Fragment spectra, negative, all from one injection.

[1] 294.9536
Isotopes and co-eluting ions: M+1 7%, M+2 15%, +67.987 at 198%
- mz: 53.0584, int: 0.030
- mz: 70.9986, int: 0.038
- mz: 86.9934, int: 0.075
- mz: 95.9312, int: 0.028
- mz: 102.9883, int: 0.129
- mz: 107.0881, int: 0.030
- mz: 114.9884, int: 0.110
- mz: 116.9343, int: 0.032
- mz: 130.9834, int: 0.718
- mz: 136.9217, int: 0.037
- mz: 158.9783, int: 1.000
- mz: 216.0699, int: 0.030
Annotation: Reads as inorganic or metal-containing ion. Retention 36 s. Collision energy 35.

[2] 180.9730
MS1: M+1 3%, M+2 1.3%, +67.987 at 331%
- mz: 84.9904, int: 0.060 (CF3O- (loss of C2HNaO3))
- mz: 112.9853, int: 1.000 (C2F3O2- (loss of CHNaO2))
Annotation: [M-H+HCOONa]- of C2HF3O2, probably Trifluoroacetic acid, O=C(O)C(F)(F)F. Class: Carboxylic acids and derivatives. This ion alone may not settle the call. Retention 36 s. Collision energy 35.

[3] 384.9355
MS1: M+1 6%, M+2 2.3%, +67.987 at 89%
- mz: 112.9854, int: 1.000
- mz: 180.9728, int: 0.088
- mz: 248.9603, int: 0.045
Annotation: Probably not a sample metabolite as such: salt cluster ion, C6O6F9Na2-. Retention 36 s. Collision energy 35.

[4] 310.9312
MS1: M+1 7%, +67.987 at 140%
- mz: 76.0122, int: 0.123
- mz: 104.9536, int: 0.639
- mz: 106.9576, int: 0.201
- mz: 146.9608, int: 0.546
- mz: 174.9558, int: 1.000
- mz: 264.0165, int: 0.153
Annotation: Reads as inorganic or metal-containing ion. Retention 36 s. Collision energy 35.

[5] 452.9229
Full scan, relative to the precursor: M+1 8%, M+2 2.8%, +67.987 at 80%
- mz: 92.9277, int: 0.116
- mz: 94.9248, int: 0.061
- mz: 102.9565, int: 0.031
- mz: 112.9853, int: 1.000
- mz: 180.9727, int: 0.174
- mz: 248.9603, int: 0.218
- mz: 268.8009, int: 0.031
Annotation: Reads as inorganic or metal-containing ion. Retention 36 s. Collision energy 35.

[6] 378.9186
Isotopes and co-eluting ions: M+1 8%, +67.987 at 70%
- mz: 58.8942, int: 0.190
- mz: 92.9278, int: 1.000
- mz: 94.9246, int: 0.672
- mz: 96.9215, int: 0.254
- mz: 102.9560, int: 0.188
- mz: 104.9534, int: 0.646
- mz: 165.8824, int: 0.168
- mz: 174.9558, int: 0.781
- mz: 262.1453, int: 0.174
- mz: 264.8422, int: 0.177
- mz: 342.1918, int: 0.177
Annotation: Reads as inorganic or metal-containing ion. Retention 36 s. Collision energy 35.

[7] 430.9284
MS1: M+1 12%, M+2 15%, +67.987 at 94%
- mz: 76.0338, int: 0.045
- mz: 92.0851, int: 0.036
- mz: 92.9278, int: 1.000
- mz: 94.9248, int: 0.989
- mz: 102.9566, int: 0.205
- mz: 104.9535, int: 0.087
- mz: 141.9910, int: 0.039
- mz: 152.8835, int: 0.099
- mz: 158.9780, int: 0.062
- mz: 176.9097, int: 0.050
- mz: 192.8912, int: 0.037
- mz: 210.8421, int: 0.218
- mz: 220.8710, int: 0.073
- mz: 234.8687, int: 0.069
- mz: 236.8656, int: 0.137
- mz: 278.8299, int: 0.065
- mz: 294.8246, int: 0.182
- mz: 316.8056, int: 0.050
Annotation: Reads as inorganic or metal-containing ion. Retention 36 s. Collision energy 35.

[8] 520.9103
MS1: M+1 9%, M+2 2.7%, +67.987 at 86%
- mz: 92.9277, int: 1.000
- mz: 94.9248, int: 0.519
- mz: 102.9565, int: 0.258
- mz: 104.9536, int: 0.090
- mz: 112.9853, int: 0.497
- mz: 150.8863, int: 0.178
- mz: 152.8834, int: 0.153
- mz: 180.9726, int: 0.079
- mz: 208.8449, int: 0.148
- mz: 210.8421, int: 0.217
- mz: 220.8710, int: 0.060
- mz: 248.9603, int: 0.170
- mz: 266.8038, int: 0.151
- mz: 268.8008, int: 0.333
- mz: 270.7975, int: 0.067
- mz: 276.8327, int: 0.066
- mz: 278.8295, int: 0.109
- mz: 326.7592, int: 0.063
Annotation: Reads as inorganic or metal-containing ion. Retention 36 s. Collision energy 35.

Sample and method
Species: Vibrio cholerae
Instrument: Thermo Fusion Orbitrap
Sample metadata: material: bacterial cells; method: rp neg; strain: N16961 background; sample source: Bacterial origin; factor: mutanat
Dataset: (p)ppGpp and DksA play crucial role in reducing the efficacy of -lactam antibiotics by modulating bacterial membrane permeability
